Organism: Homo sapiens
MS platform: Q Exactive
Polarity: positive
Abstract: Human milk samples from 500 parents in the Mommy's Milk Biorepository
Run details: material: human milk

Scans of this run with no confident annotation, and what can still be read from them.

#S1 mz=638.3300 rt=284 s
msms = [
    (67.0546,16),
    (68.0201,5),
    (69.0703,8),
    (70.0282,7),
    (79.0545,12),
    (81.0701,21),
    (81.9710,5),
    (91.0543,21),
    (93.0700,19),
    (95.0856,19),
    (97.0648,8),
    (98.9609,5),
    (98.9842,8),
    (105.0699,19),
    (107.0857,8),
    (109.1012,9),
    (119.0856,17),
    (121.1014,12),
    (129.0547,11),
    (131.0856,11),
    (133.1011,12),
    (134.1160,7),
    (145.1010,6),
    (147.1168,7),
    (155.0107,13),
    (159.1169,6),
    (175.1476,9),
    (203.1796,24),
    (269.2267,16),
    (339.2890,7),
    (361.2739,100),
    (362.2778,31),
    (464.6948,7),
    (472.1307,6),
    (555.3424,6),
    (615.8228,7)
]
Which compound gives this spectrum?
Likely the lipid LPI 20:4 (C29H49O12P, [M+NH4]+). Confidence 0.85.
Fragment ions: 67.0546: C5H7+; 69.0703: C5H9+; 79.0545: C6H7+; 81.0701: C6H9+; 91.0543: C7H7+; 93.0700: C7H9+; 95.0856: C7H11+; 97.0648: C6H9O+; 98.9842: H4O4P+; 105.0699: C8H9+; 107.0857: C8H11+; 109.1012: C8H13+; 119.0856: C9H11+; 121.1014: C9H13+; 129.0547: C6H9O3+; 131.0856: C10H11+; 133.1011: C10H13+; 145.1010: C11H13+; 147.1168: C11H15+; 155.0107: C3H8O5P+; 159.1169: C12H15+; 175.1476: C13H19+; 203.1796: C15H23+; 269.2267: C20H29+; 339.2890: C21H39O3+; 361.2739: C23H37O3+

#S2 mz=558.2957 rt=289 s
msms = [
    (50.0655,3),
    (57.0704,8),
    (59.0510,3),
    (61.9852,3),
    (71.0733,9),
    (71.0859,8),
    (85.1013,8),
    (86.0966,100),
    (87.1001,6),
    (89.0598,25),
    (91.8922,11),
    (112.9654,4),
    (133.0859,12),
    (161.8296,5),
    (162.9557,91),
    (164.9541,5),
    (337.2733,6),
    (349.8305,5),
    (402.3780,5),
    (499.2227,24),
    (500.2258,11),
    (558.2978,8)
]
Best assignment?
Likely formula C26H50NO7P ([M+K]+, ion C26H50KNO7P+). Confidence 0.70.
Fragment ions: 57.0704: C4H9+; 71.0859: C5H11+; 85.1013: C6H13+; 86.0966: C5H12N+; 162.9557: C2H5KO4P+; 337.2733: C21H37O3+; 499.2227: C23H41KO7P+ loss of C3H9N; 558.2978: precursor

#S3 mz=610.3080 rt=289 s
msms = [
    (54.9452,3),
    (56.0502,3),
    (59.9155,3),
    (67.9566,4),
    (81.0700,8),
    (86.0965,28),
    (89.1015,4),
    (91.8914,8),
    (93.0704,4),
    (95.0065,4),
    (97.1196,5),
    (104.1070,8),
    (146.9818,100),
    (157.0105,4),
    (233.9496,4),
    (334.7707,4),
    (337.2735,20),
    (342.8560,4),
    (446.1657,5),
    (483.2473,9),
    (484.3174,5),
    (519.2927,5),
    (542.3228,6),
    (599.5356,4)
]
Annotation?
Low-mass fragments fit 104.1070 C5H14NO+, 86.0965 C5H12N+, 81.0700 C6H9+. Possible markers: 86.0965 (leucine or isoleucine immonium).

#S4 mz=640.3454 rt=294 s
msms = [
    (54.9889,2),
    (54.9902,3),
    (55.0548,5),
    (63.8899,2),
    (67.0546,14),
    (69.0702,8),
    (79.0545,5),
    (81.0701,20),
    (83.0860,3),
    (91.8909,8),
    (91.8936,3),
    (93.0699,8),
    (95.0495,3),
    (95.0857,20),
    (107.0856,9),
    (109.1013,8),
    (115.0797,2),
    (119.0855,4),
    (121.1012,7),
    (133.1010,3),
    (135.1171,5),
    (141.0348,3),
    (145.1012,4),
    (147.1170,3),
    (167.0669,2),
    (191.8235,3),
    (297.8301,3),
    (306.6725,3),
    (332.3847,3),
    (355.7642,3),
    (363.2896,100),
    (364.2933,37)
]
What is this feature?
Low-mass fragments fit 121.1012 C9H13+, 109.1013 C8H13+, 107.0856 C8H11+, 95.0857 C7H11+, 93.0699 C7H9+, 81.0701 C6H9+, 69.0702 C5H9+, 67.0546 C5H7+.

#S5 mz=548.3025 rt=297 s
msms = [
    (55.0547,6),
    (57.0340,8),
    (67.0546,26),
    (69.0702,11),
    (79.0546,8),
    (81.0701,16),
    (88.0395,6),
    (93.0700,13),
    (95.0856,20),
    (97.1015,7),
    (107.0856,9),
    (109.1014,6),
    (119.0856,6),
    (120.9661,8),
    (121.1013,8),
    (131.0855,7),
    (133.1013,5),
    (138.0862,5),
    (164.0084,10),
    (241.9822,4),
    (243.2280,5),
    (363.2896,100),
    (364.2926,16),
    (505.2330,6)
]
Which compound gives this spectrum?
Low-mass fragments fit 133.1013 C10H13+, 131.0855 C10H11+, 121.1013 C9H13+, 119.0856 C9H11+, 109.1014 C8H13+, 107.0856 C8H11+, 97.1015 C7H13+, 95.0856 C7H11+, 93.0700 C7H9+, 88.0395 C3H6NO2+, 81.0701 C6H9+, 79.0546 C6H7+, 69.0702 C5H9+, 67.0546 C5H7+.

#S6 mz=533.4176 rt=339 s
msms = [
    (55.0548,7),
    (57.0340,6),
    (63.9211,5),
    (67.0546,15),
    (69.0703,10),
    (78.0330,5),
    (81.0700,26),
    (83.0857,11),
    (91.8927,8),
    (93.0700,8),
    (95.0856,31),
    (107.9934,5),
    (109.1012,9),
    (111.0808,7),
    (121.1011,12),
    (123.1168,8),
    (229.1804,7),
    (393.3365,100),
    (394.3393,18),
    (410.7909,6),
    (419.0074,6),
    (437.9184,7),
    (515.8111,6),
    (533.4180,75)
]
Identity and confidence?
Low-mass fragments fit 123.1168 C9H15+, 121.1011 C9H13+, 111.0808 C7H11O+, 109.1012 C8H13+, 95.0856 C7H11+, 93.0700 C7H9+, 83.0857 C6H11+, 81.0700 C6H9+, 69.0703 C5H9+, 67.0546 C5H7+. Tentative formulas, best first: C31H58NaO5+, score 0.12.

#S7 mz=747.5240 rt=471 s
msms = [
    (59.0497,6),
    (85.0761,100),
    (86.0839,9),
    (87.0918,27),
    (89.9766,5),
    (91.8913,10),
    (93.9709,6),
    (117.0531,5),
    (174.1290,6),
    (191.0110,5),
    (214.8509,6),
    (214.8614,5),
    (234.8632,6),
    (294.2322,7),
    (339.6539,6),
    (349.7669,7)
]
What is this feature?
Low-mass fragments fit 87.0918 C4H11N2+, 85.0761 C4H9N2+.
